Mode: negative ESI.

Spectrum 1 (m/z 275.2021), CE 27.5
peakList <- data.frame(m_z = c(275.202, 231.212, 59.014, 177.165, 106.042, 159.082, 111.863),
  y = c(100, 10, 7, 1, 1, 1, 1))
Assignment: A weak lead: FA 18:4, C18H28O2, [M-H]-. (p = 0.56).

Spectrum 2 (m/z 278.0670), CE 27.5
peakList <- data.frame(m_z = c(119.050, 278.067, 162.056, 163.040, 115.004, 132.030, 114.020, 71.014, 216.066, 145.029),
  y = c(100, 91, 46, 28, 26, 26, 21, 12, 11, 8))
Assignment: [M-H]- of C13H13NO6; a weak lead is N-Coumaroyl-aspartic acid, O=C(O)CC(NC(=O)C=Cc1ccc(O)cc1)C(=O)O or something close to it. Class: Carboxylic acids and derivatives. (p = 0.51).
Structure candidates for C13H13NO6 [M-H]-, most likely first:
N-Coumaroyl-aspartic acid, O=C(O)CC(NC(=O)C=Cc1ccc(O)cc1)C(=O)O, p=0.34
O=C(O)CC(NC(=O)C=Cc1cccc(O)c1)C(=O)O, p=0.12
other, p=0.54

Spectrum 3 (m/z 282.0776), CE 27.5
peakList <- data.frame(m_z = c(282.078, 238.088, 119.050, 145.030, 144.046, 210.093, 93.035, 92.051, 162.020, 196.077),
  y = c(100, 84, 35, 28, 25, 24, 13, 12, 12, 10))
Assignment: [M-H]- of C16H13NO4, probably Avenanthramide D, O=C(C=Cc1ccc(O)cc1)Nc1ccccc1C(=O)O. Class: Cinnamic acids and derivatives. (p = 0.78).
Structure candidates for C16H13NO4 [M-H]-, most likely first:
Avenanthramide D, O=C(C=Cc1ccc(O)cc1)Nc1ccccc1C(=O)O, p=0.78
other, p=0.22

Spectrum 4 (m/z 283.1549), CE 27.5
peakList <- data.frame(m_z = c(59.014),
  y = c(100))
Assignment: C15H23O5-; most likely C15H24O5 as [M-H]-. No structure assigned. (p = 0.88).

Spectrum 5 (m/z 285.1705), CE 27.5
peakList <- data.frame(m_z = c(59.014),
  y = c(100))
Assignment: C15H25O5-; most likely C15H26O5 as [M-H]-. No structure assigned. (p = 0.81).

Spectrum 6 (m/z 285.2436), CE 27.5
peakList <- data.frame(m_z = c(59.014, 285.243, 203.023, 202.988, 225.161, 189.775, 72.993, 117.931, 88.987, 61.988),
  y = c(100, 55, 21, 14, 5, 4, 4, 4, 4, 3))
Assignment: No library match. Candidate ion formulas, none certain: C17H33O3- (37% of fragment height). Small ions: 59.014 C2H3O2-.

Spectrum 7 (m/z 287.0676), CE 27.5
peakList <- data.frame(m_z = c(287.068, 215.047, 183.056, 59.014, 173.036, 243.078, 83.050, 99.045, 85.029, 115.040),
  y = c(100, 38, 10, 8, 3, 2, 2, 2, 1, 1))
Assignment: Tentative composition C14H11N2O5-. (p = 0.77).

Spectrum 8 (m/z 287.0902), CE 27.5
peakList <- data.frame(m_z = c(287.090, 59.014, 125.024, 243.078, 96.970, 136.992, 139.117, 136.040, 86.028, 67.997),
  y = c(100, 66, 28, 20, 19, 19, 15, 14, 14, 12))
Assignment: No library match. Formula: undetermined. Small ions: 125.024 C6H5O3-, 59.014 C2H3O2-.

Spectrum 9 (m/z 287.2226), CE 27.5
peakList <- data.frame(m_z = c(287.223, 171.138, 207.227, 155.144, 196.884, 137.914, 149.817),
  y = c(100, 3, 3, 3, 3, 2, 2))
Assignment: Ion formula C16H31O4-; adduct and structure open.

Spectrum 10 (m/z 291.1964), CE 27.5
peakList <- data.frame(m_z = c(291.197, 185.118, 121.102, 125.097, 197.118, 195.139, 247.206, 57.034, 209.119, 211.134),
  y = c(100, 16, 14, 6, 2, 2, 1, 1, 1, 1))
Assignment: Likely the lipid FA 18:4;O (C18H28O3, [M-H]-). (p = 0.81).

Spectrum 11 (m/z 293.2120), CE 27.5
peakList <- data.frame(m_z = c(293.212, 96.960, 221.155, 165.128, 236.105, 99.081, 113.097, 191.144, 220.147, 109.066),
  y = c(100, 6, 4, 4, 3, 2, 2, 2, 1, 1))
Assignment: Ion formula C18H29O3-; adduct and structure open. Class: Fatty Acyls. (p = 1.00).

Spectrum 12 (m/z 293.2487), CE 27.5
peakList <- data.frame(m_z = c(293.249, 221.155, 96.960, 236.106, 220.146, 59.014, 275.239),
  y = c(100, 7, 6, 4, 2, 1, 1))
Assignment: Tentative composition C19H33O2-.

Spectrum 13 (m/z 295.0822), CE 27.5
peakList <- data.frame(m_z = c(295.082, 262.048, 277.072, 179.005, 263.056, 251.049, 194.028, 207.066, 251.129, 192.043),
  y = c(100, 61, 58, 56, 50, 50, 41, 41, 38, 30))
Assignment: C14H15O7-; most likely C14H16O7 as [M-H]-. No structure assigned. (p = 0.76).

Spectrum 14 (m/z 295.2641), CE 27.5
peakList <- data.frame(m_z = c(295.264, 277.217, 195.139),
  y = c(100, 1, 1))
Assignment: Ion formula C19H35O2-; adduct and structure open.

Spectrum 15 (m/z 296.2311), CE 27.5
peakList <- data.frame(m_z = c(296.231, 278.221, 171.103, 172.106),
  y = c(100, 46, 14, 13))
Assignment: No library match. Formula: undetermined. Neutral losses: H2O to 278.221.

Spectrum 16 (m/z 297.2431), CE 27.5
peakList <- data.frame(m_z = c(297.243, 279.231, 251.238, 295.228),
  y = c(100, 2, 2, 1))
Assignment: Ion formula C18H33O3-; adduct and structure open.

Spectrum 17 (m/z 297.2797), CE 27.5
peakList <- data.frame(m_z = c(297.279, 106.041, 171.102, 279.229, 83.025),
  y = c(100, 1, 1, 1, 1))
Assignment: C19H37O2-; most likely C19H38O2 as [M-H]-. No structure assigned.

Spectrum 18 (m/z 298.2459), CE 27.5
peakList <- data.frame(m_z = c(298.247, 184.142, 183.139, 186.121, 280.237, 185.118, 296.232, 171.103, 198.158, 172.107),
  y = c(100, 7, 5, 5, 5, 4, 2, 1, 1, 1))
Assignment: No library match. Formula: undetermined. Neutral losses: H2O to 280.237.

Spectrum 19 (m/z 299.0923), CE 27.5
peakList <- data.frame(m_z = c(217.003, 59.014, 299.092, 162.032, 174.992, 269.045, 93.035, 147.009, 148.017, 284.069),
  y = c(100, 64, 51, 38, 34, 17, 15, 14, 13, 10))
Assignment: C17H15O5-; most likely C17H16O5 as [M-H]-. No structure assigned. (p = 0.79).
Structure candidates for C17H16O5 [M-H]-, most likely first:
3-(4-hydroxy-2,5-dimethoxyphenyl)-2H-chromen-7-ol, COc1cc(C2=Cc3ccc(O)cc3OC2)c(OC)cc1O, p=0.13
other, p=0.87

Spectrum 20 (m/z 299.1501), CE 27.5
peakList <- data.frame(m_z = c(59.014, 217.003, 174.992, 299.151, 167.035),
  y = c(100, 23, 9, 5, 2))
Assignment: C15H23O6-; most likely C15H24O6 as [M-H]-. No structure assigned. (p = 0.85).

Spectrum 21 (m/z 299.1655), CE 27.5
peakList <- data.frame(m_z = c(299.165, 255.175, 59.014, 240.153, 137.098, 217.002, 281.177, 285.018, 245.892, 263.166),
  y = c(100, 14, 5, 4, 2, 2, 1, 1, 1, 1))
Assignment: C19H23O3-; most likely C19H24O3 as [M-H]-. No structure assigned. (p = 0.89).

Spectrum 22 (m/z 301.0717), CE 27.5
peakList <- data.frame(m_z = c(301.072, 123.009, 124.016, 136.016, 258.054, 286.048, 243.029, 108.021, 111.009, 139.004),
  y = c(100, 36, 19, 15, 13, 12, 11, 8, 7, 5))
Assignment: [M-H]- of C16H14O6; best candidate, uncertain: COc1cc(C(=O)C(=O)c2ccc(O)c(OC)c2)ccc1O. Class: Stilbenes. (p = 0.54).
Structure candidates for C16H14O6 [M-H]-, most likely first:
COc1cc(C(=O)C(=O)c2ccc(O)c(OC)c2)ccc1O, p=0.54
1,2-bis(3-hydroxy-4-methoxyphenyl)ethane-1,2-dione, COc1ccc(C(=O)C(=O)c2ccc(OC)c(O)c2)cc1O, p=0.15
1,2-bis(2-hydroxy-3-methoxyphenyl)ethane-1,2-dione, COc1cccc(C(=O)C(=O)c2cccc(OC)c2O)c1O, p=0.05
other, p=0.26

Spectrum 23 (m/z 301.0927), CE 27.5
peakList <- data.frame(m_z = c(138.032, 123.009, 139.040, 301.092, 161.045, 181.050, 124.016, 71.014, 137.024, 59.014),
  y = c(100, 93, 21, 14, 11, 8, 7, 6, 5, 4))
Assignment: [M-H]- of C13H18O8; a weak lead is Tachioside, COc1cc(OC2OC(CO)C(O)C(O)C2O)ccc1O or something close to it. (p = 0.51).
Structure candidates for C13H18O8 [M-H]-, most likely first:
Tachioside, COc1cc(OC2OC(CO)C(O)C(O)C2O)ccc1O, p=0.18
Methoxybenzenediol + O-Hex, COc1cc(O)ccc1OC1OC(CO)C(O)C(O)C1O, p=0.05
other, p=0.77

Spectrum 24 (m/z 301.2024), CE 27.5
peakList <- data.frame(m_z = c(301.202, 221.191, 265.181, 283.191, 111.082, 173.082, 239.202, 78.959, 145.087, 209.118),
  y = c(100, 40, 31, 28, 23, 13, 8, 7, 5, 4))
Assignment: [M-H]- of C16H30O5; a weak lead is xi-8-Hydroxyhexadecanedioic acid, O=C(O)CCCCCCCC(O)CCCCCCC(=O)O or something close to it. Class: Fatty Acyls. (p = 0.51).
Structure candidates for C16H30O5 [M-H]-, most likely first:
xi-8-Hydroxyhexadecanedioic acid, O=C(O)CCCCCCCC(O)CCCCCCC(=O)O, p=0.34
xi-7-Hydroxyhexadecanedioic acid, O=C(O)CCCCCCCCC(O)CCCCCC(=O)O, p=0.08
5-hydroxyhexadecanedioic acid, O=C(O)CCCCCCCCCCC(O)CCCC(=O)O, p=0.05
other, p=0.53

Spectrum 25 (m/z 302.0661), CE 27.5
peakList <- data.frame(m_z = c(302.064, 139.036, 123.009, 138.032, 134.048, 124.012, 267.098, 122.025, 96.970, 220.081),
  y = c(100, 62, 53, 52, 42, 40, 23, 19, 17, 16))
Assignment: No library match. Formula: undetermined. Small ions: 134.048 C5H4N5-.

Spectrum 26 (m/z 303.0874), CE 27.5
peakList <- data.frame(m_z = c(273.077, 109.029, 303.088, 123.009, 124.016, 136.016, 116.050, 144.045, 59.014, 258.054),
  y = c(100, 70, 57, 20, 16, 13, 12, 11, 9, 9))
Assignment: C16H15O6-; most likely C16H16O6 as [M-H]-. No structure assigned. (p = 0.87).

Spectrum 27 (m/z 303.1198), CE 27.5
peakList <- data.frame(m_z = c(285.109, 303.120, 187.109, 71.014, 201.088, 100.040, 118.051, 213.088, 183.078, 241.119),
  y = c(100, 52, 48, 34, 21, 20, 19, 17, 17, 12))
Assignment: [M-H]- of C12H20N2O7, probably Deoxymugineic acid (DMA), O=C(O)C(O)CCNC(CCN1CCC1C(=O)O)C(=O)O. (p = 0.78).
Structure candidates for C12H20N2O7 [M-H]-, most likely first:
Deoxymugineic acid (DMA), O=C(O)C(O)CCNC(CCN1CCC1C(=O)O)C(=O)O, p=0.78
other, p=0.22

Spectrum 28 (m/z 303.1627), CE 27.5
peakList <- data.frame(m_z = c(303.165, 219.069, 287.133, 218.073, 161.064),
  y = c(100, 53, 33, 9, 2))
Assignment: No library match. Candidate ion formulas, none certain: C15H27O4S- (75% of fragment height); C18H24ClN2- (68% of fragment height). If right, neutral C15H28O4S, [M-H]-.

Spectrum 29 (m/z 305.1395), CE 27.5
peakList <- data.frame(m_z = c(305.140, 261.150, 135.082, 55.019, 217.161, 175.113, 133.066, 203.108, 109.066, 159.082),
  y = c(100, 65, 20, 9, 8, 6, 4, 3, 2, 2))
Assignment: [M-H]- of C17H22O5, probably Tenulin, CC1CC2OC(=O)C3(C)C2C(OC3(C)O)C2(C)C(=O)C=CC12. Class: Prenol lipids. (p = 0.72).
Structure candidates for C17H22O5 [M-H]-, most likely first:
Tenulin, CC1CC2OC(=O)C3(C)C2C(OC3(C)O)C2(C)C(=O)C=CC12, p=0.72
CC1CCC23C4C(=O)OC2(C1)OC1OC(=O)C4C1(C)C3(C)C, p=0.07
other, p=0.21

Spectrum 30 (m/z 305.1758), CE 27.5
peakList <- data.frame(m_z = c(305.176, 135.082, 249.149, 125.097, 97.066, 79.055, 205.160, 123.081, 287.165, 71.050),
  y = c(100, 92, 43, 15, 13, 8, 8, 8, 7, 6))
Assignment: A weak lead: FA 18:5;O2, C18H26O4, [M-H]-. (p = 0.51).

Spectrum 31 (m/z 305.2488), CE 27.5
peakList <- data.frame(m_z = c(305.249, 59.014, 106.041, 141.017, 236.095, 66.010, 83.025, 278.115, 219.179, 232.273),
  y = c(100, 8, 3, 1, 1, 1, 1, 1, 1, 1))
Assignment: C20H33O2-; most likely C20H34O2 as [M-H]-. No structure assigned. (p = 0.80).

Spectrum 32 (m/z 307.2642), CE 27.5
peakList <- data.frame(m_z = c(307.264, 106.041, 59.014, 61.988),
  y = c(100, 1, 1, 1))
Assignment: Tentative composition C20H35O2-.

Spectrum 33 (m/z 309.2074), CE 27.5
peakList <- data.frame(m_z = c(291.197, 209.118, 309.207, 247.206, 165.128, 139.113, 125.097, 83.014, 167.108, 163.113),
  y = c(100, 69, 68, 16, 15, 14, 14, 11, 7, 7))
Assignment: C18H29O4-; most likely C18H30O4 as [M-H]-. No structure assigned. (p = 0.99).

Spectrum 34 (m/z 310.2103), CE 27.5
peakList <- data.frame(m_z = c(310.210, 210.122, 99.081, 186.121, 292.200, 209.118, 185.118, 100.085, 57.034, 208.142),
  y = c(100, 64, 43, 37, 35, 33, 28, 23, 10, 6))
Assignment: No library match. Formula: undetermined. Neutral losses: H2O to 292.200. Small ions: 99.081 C6H11O-, 57.034 C3H5O-.

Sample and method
Organism listed for the study: Oryza sativa
MS platform: Q Exactive
Data set: Reference metabolome of Oryza sativa, several tissues, redundant spectra removed
